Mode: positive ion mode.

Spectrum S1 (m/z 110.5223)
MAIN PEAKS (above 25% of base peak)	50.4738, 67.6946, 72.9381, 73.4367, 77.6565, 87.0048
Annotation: Reads as inorganic or metal-containing ion. This scan alone may not settle the call. tR 410 s.

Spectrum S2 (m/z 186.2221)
MAIN PEAKS (above 25% of base peak)	186.2219 [precursor]
OTHER PEAKS (below 25%)	55.0551 [C4H7+], 55.9353, 57.0708 [C4H9+], 67.0552, 68.9142, 74.0971 [C4H12N+], 83.0865 [C6H11+], 88.0224, 130.1596 [C8H20N+ loss of C4H8]
Annotation: The ion is C12H28N+. Class: Organonitrogen compounds. This scan alone may not settle the call. tR 328 s.

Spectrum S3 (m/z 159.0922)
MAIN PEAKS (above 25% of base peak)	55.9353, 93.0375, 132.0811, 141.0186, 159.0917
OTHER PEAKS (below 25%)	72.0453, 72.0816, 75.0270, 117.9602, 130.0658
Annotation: The ion is C10H11N2+. May be an in-source fragment. tR 324 s.

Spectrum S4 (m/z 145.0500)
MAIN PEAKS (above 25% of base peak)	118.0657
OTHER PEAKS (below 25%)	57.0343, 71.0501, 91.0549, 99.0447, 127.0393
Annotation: The ion is C6H9O4+. Much of the strong signal is not assigned to this ion. tR 339 s.

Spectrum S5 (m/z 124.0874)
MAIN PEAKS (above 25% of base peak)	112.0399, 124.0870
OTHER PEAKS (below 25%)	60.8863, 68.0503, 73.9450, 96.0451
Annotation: By mass alone: 68.0503 C4H6N+. tR 449 s.

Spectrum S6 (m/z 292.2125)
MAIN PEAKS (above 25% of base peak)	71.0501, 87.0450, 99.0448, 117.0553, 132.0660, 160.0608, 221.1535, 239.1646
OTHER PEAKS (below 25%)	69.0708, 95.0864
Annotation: By mass alone: 132.0660 C5H10NO3+, 117.0553 C5H9O3+, 87.0450 C4H7O2+, 71.0501 C4H7O+, 69.0708 C5H9+. tR 330 s.

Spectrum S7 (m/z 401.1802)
MAIN PEAKS (above 25% of base peak)	86.0972 [C5H12N+], 254.1111, 401.1800 [precursor]
OTHER PEAKS (below 25%)	70.0660 [C4H8N+], 142.1230 [C8H16NO+], 155.0429, 165.0264, 187.1446 [C9H19N2O2+], 215.1400 [C10H19N2O3+], 237.0855 [C9H14N2NaO4+]
Annotation: Likely Val-Asn-Phe, CC(C)C(N)C(=O)NC(CC(N)=O)C(=O)NC(Cc1ccccc1)C(=O)O or a close isomer (C18H26N4O5, [M+Na]+). Class: Polypeptides. This ion alone may not settle the call. tR 290 s.

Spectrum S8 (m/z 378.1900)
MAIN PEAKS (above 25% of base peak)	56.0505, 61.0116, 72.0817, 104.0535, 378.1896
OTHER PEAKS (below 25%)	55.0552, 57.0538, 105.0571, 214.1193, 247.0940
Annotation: Ion formula probably C15H29N4O5S+. The selected precursor is its M+1 isotope peak. tR 290 s.

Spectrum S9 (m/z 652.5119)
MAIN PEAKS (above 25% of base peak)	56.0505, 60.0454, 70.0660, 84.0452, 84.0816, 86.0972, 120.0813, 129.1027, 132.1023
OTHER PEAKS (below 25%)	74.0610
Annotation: By mass alone: 120.0813 C8H10N+, 86.0972 C5H12N+, 84.0816 C5H10N+, 84.0452 C4H6NO+, 74.0610 C3H8NO+, 70.0660 C4H8N+, 60.0454 C2H6NO+, 56.0505 C3H6N+. tR 299 s.

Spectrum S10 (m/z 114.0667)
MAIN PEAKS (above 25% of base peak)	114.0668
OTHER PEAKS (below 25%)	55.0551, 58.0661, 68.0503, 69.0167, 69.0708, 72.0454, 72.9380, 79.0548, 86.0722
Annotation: The ion is C4H8N3O+. tR 358 s.

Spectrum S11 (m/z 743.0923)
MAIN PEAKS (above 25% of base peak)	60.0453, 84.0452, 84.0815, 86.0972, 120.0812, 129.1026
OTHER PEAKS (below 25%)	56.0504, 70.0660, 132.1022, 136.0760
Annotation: By mass alone: 120.0812 C8H10N+, 86.0972 C5H12N+, 84.0815 C5H10N+, 84.0452 C4H6NO+, 70.0660 C4H8N+, 60.0453 C2H6NO+, 56.0504 C3H6N+. tR 301 s.

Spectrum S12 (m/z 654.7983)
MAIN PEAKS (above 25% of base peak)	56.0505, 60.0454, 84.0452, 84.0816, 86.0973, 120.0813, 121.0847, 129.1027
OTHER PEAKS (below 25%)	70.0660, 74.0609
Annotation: By mass alone: 120.0813 C8H10N+, 86.0973 C5H12N+, 84.0816 C5H10N+, 84.0452 C4H6NO+, 74.0609 C3H8NO+, 70.0660 C4H8N+, 60.0454 C2H6NO+, 56.0505 C3H6N+. tR 293 s.

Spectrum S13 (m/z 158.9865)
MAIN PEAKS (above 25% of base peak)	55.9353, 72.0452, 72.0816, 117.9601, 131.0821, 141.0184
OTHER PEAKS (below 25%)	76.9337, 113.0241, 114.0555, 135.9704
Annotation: No annotation. tR 417 s.

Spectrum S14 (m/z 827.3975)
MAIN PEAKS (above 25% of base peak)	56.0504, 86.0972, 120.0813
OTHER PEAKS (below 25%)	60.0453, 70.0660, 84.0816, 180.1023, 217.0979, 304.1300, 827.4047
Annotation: By mass alone: 120.0813 C8H10N+, 86.0972 C5H12N+, 84.0816 C5H10N+, 70.0660 C4H8N+, 60.0453 C2H6NO+, 56.0504 C3H6N+. tR 303 s.

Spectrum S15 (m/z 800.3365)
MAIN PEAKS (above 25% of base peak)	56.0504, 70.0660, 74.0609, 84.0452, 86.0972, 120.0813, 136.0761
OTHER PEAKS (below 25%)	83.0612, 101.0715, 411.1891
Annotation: By mass alone: 120.0813 C8H10N+, 101.0715 C4H9N2O+, 86.0972 C5H12N+, 84.0452 C4H6NO+, 83.0612 C4H7N2+, 74.0609 C3H8NO+, 70.0660 C4H8N+, 56.0504 C3H6N+. tR 315 s.

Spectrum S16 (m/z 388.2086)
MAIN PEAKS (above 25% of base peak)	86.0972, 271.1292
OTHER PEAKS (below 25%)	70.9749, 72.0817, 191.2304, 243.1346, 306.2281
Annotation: By mass alone: 86.0972 C5H12N+, 72.0817 C4H10N+. tR 312 s.

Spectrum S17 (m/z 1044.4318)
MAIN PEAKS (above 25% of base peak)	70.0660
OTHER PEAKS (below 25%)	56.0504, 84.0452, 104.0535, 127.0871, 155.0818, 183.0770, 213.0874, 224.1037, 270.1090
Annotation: By mass alone: 84.0452 C4H6NO+, 70.0660 C4H8N+, 56.0504 C3H6N+. tR 304 s.

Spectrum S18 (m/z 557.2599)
MAIN PEAKS (above 25% of base peak)	56.0505 [C3H6N+], 84.0816 [C5H10N+], 120.0813 [C8H10N+], 129.1027 [C6H13N2O+]
OTHER PEAKS (below 25%)	60.0454 [C2H6NO+], 84.0452 [C4H6NO+], 103.0549 [C8H7+], 104.0533, 136.0760 [C8H10NO+], 143.0819 [C6H11N2O2+]
Annotation: Ion formula probably C28H37N4O8+. The call may need more than this one scan. tR 280 s.
Possible structures for C28H36N4O8 [M+H]+ (probability): CC(C)C(N)C(=O)NC(CCC(=O)O)C(=O)NC(Cc1ccc(O)cc1)C(=O)NC(Cc1ccccc1)C(=O)O (12%); not listed (88%)

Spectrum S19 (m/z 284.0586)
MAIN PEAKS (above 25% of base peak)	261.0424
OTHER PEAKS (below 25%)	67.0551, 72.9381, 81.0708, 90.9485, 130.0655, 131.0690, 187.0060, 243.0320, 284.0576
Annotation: By mass alone: 130.0655 C9H8N+, 81.0708 C6H9+, 67.0551 C5H7+. tR 332 s.

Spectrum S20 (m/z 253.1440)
MAIN PEAKS (above 25% of base peak)	57.0344 [C3H5O+], 117.0705 [C9H9+], 163.0756 [C10H11O2+ loss of C4H10O2], 189.1278 [C13H17O+ loss of CH2O2 + H2O], 207.1383 [C13H19O2+ loss of CH2O2], 217.1228 [C14H17O2+ loss of 2 H2O], 235.1332
OTHER PEAKS (below 25%)	107.0863 [C8H11+], 119.0861 [C9H11+], 135.0808 [C9H11O+]
Annotation: Likely formula C14H20O4 ([M+H]+, ion C14H21O4+). tR 327 s.

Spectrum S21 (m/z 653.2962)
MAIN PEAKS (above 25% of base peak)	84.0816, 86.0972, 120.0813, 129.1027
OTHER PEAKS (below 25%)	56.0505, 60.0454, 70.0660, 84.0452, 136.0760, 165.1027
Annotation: By mass alone: 120.0813 C8H10N+, 86.0972 C5H12N+, 84.0816 C5H10N+, 84.0452 C4H6NO+, 70.0660 C4H8N+, 60.0454 C2H6NO+, 56.0505 C3H6N+. tR 292 s.

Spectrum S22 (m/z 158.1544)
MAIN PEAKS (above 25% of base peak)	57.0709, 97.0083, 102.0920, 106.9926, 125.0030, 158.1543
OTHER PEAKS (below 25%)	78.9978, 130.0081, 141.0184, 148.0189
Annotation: Likely formula C9H19NO ([M+H]+, ion C9H20NO+). tR 451 s.

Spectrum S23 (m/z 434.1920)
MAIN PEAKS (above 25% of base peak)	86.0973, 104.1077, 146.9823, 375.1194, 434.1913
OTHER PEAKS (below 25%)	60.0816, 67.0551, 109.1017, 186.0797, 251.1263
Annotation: Neutral losses: C3H9N to 375.1194. Candidate ion formulas, none certain: C17H34NNaO8P+, score 0.54. The first would be C17H34NO8P as [M+Na]+. Assuming C17H34NNaO8P+: fragment formulas: 375.1194 C14H25NaO8P+, 251.1263 C12H20NaO4+, 146.9823 C2H5NaO4P+, 109.1017 C8H13+, 104.1077 C5H14NO+, 86.0973 C5H12N+, 67.0551 C5H7+, 60.0816 C3H10N+. tR 302 s.

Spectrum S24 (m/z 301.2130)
MAIN PEAKS (above 25% of base peak)	84.0816 [C5H10N+], 196.1698, 301.2125 [precursor]
OTHER PEAKS (below 25%)	60.0455 [C2H6NO+], 68.0905, 130.0867 [C6H12NO2+], 221.1193
Annotation: Likely formula C15H28N2O4 ([M+H]+, ion C15H29N2O4+). Class: Carboxylic acids and derivatives. tR 297 s.
Possible structures for C15H28N2O4 [M+H]+ (probability): CCCCCCC(=O)NCCCCC(NC(C)=O)C(=O)O (in silico) (18%); CCCCCCC(=O)NC(CCCCNC(C)=O)C(=O)O (in silico) (4%); not listed (78%)

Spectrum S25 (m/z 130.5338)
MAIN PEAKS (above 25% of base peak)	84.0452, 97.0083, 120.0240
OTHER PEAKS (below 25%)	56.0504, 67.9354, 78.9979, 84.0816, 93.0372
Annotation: No annotation. tR 378 s.

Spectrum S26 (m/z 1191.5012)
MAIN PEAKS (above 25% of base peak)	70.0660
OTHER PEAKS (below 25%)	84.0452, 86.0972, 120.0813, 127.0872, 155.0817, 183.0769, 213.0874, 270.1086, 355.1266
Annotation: By mass alone: 120.0813 C8H10N+, 86.0972 C5H12N+, 84.0452 C4H6NO+, 70.0660 C4H8N+. tR 327 s.

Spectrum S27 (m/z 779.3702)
MAIN PEAKS (above 25% of base peak)	254.1117, 401.1799
OTHER PEAKS (below 25%)	120.0814 [C8H10N+], 155.0431, 165.0281, 166.0118, 219.0744, 236.1010, 562.7729
Annotation: Likely Val-Asn-Phe, CC(C)C(N)C(=O)NC(CC(N)=O)C(=O)NC(Cc1ccccc1)C(=O)O or a close isomer (C18H26N4O5, [2M+Na]+). This ion alone may not settle the call. tR 289 s.

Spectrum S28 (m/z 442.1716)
MAIN PEAKS (above 25% of base peak)	248.1286 [C14H18NO3+], 266.1399 [C14H20NO4+], 442.1701 [precursor]
OTHER PEAKS (below 25%)	146.0605 [C9H8NO+], 188.1073 [C12H14NO+], 202.1246 [C13H16NO+], 230.1189 [C14H16NO2+], 248.1027, 248.1528, 310.1500
Annotation: Ion formula probably C20H28NO10+. tR 349 s.

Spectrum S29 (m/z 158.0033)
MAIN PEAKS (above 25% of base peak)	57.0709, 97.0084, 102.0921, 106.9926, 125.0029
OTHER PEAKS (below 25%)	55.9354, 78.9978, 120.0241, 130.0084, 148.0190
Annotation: Neutral losses: CO to 130.0084. tR 451 s.

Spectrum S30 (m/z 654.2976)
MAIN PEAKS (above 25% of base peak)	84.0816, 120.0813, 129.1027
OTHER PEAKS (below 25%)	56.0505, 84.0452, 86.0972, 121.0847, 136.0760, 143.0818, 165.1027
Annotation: By mass alone: 143.0818 C6H11N2O2+, 120.0813 C8H10N+, 86.0972 C5H12N+, 84.0816 C5H10N+, 84.0452 C4H6NO+, 56.0505 C3H6N+. tR 292 s.

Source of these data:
Organism: Mus musculus
Instrument: Q Exactive
Preparation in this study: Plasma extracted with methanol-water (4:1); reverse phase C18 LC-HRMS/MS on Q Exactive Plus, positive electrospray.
Sample: strain: C57Bl/6j; treatment: antibiotics; method: C18 positive, Q Exactive Plus; health: healthy; material: blood plasma; extract: methanol-water (4:1)
Title: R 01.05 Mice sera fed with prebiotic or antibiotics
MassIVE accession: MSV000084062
